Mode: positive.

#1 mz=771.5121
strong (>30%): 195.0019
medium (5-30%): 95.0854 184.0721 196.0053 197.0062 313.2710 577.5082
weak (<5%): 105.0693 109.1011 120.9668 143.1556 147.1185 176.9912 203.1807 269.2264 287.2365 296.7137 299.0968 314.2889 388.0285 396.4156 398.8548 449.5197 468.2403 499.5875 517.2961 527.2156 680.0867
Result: Ion formula probably C40H77NaO10P+. Likely class: Glycerophospholipids. Confidence 0.54. tR 38.7 min.
Peak formulas, by exact mass: 95.0854: C7H11+ | 176.9912: C3H7NaO5P+ | 195.0019: C3H9NaO6P+ | 287.2365: C20H31O+

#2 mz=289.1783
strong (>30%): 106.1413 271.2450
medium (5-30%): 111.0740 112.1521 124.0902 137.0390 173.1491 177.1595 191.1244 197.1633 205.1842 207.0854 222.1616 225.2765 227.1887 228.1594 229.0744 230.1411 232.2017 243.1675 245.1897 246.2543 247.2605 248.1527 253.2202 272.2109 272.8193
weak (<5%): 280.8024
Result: Ion formula probably C18H25O3+. A better scan would help confirm this. Much of the strong signal is not assigned to this ion. tR 39.2 min.

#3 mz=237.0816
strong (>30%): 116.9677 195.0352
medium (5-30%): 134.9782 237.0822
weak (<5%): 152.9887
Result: Likely calcium adduct ion: CaC8H21O3S+. Confidence 0.93. tR 38.7 min.

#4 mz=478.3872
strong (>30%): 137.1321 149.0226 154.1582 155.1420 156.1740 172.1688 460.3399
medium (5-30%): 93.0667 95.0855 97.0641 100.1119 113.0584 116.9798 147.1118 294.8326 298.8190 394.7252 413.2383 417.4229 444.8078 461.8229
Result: Ion formula probably C29H52NO4+. A better scan would help confirm this. Confidence 0.77. tR 39.6 min.
Peak formulas, by exact mass: 95.0855: C7H11+ | 97.0641: C6H9O+ | 100.1119: C6H14N+ | 113.0584: C6H9O2+ | 137.1321: C10H17+ | 149.0226: C8H5O3+ | 154.1582: C10H20N+ | 155.1420: C10H19O+ | 156.1740: C10H22N+ | 172.1688: C10H22NO+

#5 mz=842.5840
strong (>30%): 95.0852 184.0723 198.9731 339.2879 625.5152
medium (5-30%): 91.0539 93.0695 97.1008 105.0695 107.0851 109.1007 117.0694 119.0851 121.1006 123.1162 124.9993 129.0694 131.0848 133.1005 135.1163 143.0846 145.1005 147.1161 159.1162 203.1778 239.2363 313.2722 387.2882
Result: Low-mass fragments fit 159.1162 C12H15+, 147.1161 C11H15+, 145.1005 C11H13+, 143.0846 C11H11+, 135.1163 C10H15+, 133.1005 C10H13+, 131.0848 C10H11+, 129.0694 C10H9+, 123.1162 C9H15+, 121.1006 C9H13+, 119.0851 C9H11+, 117.0694 C9H9+, 109.1007 C8H13+, 107.0851 C8H11+, 105.0695 C8H9+, 97.1008 C7H13+, 95.0852 C7H11+, 93.0695 C7H9+, 91.0539 C7H7+. Often a marker: 91.0539 (benzyl or tropylium); isomers are possible. Formula: undetermined. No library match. tR 38.8 min.

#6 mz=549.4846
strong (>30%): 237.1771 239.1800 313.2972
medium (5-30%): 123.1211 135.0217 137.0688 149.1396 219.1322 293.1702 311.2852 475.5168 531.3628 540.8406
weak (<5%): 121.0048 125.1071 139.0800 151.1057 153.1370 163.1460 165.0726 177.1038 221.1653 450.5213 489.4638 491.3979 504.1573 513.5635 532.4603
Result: The ion is C35H65O4+. A better scan would help confirm this. Much of the strong signal is not assigned to this ion. tR 38.7 min.

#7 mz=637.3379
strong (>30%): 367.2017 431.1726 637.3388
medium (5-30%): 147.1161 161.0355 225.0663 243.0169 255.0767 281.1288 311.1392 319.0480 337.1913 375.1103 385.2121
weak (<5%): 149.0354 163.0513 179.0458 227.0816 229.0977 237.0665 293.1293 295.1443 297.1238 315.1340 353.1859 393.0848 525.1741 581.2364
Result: Low-mass fragments fit 147.1161 C11H15+. Candidate ion formulas, none certain: C34H55O7P2+ (94% of fragment height). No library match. tR 39.7 min.

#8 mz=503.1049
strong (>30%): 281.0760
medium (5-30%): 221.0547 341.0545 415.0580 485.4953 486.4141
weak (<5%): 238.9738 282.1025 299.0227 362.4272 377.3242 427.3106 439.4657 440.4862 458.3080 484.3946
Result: Reads as siloxane background ion. A better scan would help confirm this. Confidence 0.93. tR 39.4 min.

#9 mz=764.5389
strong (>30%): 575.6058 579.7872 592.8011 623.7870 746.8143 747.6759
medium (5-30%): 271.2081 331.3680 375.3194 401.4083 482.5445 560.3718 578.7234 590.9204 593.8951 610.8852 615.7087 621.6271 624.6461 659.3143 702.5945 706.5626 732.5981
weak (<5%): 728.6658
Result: Ion formula probably C40H79NO10P+. A better scan would help confirm this. Much of the strong signal is not assigned to this ion. tR 39.0 min.

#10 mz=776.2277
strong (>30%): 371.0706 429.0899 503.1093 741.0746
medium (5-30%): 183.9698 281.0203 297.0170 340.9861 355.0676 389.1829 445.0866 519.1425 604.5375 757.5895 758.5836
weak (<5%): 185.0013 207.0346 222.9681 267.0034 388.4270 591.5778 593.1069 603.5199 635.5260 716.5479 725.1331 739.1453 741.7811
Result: Reads as siloxane background ion. A better scan would help confirm this. Confidence 0.93. tR 38.9 min.

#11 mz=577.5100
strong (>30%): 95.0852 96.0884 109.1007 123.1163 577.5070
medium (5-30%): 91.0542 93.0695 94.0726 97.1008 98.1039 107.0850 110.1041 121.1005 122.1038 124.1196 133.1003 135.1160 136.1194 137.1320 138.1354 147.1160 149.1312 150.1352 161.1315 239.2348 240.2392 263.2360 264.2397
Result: Low-mass fragments fit 161.1315 C12H17+, 149.1312 C11H17+, 147.1160 C11H15+, 137.1320 C10H17+, 135.1160 C10H15+, 133.1003 C10H13+, 123.1163 C9H15+, 121.1005 C9H13+, 109.1007 C8H13+, 107.0850 C8H11+, 97.1008 C7H13+, 95.0852 C7H11+, 93.0695 C7H9+, 91.0542 C7H7+. Formula: undetermined. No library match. tR 39.2 min.

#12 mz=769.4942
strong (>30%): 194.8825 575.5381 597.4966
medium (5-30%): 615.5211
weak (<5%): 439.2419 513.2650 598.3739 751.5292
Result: Ion formula probably C40H75NaO10P+. tR 39.2 min.
Peak formulas, by exact mass: 575.5381: C38H71O3+

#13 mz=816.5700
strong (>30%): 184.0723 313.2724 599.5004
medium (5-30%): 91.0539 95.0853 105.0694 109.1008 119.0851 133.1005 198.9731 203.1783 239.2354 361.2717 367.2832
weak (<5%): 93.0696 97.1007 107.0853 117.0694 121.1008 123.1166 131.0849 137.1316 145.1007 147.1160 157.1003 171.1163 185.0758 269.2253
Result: Low-mass fragments fit 133.1005 C10H13+, 119.0851 C9H11+, 109.1008 C8H13+, 105.0694 C8H9+, 95.0853 C7H11+, 91.0539 C7H7+. Formula: undetermined. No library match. tR 38.6 min.

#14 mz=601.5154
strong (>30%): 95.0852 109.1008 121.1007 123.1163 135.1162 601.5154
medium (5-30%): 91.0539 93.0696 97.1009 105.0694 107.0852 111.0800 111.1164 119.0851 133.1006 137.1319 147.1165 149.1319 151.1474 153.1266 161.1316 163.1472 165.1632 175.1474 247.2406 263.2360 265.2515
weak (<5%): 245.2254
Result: Ion C39H69O4+, likely [M+H-H2O]+ of C39H70O5; structure open. Confidence 0.84. tR 39.7 min.
Peak formulas, by exact mass: 91.0539: C7H7+ | 93.0696: C7H9+ | 95.0852: C7H11+ | 97.1009: C7H13+ | 105.0694: C8H9+ | 107.0852: C8H11+ | 109.1008: C8H13+ | 111.0800: C7H11O+ | 111.1164: C8H15+ | 119.0851: C9H11+ | 121.1007: C9H13+ | 123.1163: C9H15+ | 133.1006: C10H13+ | 135.1162: C10H15+ | 137.1319: C10H17+ | 147.1165: C11H15+ | 149.1319: C11H17+ | 151.1474: C11H19+ | 153.1266: C10H17O+ | 161.1316: C12H17+ | 163.1472: C12H19+ | 165.1632: C12H21+ | 175.1474: C13H19+ | 245.2254: C18H29+ | 247.2406: C18H31+ | 263.2360: C18H31O+ | 265.2515: C18H33O+ | 601.5154: C39H69O4+ (precursor)

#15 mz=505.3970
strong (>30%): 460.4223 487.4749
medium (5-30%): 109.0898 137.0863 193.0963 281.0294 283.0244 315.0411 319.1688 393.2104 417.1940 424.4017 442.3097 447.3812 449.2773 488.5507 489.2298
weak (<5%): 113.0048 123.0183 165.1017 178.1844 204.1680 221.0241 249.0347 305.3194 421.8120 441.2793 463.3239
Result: Ion formula probably C30H53N2O4+. A better scan would help confirm this. Much of the strong signal is not assigned to this ion. tR 39.0 min.

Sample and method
Organism or sample type: Mus musculus
Acquired on: LTQ Orbitrap Velos
Preparation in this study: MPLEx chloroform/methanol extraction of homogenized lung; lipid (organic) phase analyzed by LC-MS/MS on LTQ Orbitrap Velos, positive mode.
Sample metadata: material: lung; time: 4 days; method: lipidomics LC-MS/MS positive mode, LTQ Orbitrap Velos
Study: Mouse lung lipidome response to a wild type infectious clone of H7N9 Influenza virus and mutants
